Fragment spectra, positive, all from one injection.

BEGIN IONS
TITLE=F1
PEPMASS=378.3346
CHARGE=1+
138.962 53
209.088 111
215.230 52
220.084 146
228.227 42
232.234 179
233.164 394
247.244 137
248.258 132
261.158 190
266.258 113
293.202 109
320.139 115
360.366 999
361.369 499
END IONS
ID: Best ion formula, uncertain: C22H45NNaO2+. This ion alone may not settle the call. Much of the strong signal is not assigned to this ion. It comes off at 14.2 min.

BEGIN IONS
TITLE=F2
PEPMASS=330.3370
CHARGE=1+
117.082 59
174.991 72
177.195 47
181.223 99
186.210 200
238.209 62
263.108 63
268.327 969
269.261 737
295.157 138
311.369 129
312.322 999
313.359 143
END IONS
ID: Best ion formula, uncertain: C20H44NO2+. Much of the strong signal is not assigned to this ion. It comes off at 14.3 min.

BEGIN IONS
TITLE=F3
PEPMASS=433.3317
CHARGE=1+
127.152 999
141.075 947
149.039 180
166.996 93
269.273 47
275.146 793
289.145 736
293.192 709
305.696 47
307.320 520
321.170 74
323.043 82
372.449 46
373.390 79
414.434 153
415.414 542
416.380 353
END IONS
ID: Best ion formula, uncertain: C27H45O4+. This scan alone may not settle the call. Much of the strong signal is not assigned to this ion. It comes off at 14.3 min.

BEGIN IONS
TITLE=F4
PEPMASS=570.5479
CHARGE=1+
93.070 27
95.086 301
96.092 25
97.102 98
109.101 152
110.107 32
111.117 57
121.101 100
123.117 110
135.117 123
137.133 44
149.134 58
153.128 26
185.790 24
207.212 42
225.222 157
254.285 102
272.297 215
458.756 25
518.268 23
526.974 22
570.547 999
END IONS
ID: By mass alone: 137.133 C10H17+, 135.117 C10H15+, 123.117 C9H15+, 121.101 C9H13+, 111.117 C8H15+, 109.101 C8H13+, 97.102 C7H13+, 95.086 C7H11+, 93.070 C7H9+. It comes off at 14.3 min.

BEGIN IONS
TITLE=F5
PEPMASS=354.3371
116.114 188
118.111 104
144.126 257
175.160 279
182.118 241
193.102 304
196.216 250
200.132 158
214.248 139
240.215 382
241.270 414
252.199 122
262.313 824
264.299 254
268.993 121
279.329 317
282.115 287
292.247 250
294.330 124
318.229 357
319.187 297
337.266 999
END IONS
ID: Best ion formula, uncertain: C22H44NO2+. Much of the strong signal is not assigned to this ion. It comes off at 14.4 min.

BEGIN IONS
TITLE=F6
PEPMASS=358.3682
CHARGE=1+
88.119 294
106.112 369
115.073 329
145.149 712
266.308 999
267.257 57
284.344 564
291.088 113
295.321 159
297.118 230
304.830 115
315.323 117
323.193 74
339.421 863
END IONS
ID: Best ion formula, uncertain: C22H48NO2+. It comes off at 14.4 min.

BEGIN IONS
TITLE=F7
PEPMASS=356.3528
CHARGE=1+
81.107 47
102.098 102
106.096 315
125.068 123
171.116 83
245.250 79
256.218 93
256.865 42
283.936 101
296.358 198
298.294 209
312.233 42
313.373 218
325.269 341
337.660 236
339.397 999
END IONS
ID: Composition C22H46NO2+; not identified further. Much of the strong signal is not assigned to this ion. It comes off at 14.4 min.

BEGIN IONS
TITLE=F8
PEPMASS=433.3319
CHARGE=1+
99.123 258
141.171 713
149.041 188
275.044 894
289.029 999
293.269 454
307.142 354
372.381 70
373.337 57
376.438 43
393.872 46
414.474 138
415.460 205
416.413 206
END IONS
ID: Best ion formula, uncertain: C27H45O4+. This scan alone may not settle the call. Much of the strong signal is not assigned to this ion. It comes off at 14.5 min.

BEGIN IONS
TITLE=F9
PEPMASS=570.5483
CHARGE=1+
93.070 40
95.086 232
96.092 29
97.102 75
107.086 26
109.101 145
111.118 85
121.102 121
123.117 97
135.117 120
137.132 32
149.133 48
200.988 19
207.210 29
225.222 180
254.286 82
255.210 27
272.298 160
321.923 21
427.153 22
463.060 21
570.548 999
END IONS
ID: By mass alone: 149.133 C11H17+, 135.117 C10H15+, 123.117 C9H15+, 121.102 C9H13+, 109.101 C8H13+, 107.086 C8H11+, 97.102 C7H13+, 95.086 C7H11+, 93.070 C7H9+. It comes off at 14.5 min.

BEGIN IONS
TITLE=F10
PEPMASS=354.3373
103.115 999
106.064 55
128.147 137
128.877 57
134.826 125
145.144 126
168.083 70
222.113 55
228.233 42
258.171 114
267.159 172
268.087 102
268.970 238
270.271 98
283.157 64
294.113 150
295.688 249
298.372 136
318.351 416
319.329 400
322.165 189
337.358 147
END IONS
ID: Best ion formula, uncertain: C22H44NO2+. Much of the strong signal is not assigned to this ion. It comes off at 14.5 min.

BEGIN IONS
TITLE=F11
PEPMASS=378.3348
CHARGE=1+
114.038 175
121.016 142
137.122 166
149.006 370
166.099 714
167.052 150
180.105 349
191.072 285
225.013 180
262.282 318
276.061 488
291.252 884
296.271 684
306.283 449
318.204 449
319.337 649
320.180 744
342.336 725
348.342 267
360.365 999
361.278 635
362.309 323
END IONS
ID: Composition C22H45NNaO2+; not identified further. This ion alone may not settle the call. Much of the strong signal is not assigned to this ion. It comes off at 14.5 min.

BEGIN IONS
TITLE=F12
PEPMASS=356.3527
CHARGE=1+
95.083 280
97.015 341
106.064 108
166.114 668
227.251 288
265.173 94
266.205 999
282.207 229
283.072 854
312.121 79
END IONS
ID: Best ion formula, uncertain: C22H46NO2+. Much of the strong signal is not assigned to this ion. It comes off at 14.6 min.

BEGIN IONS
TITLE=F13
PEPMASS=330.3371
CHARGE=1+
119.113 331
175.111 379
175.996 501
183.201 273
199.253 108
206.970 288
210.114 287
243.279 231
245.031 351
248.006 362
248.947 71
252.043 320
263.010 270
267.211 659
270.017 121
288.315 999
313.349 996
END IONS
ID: Best ion formula, uncertain: C20H44NO2+. Much of the strong signal is not assigned to this ion. It comes off at 14.6 min.

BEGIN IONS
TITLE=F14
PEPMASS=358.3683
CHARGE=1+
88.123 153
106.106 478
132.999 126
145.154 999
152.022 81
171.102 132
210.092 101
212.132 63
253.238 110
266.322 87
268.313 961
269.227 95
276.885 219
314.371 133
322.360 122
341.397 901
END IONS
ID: Composition C22H48NO2+; not identified further. It comes off at 14.7 min.

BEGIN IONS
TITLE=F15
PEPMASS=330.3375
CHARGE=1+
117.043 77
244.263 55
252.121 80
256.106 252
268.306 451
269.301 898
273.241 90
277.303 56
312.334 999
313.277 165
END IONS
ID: Best ion formula, uncertain: C20H44NO2+. This scan alone may not settle the call. Much of the strong signal is not assigned to this ion. It comes off at 14.8 min.

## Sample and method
Organism: Homo sapiens
Mass spectrometer: LTQ Orbitrap Velos
Time: 48 h
Strain: HEK293T
Treatment: viral protein NSP2 plasmid
Material: cells
Title: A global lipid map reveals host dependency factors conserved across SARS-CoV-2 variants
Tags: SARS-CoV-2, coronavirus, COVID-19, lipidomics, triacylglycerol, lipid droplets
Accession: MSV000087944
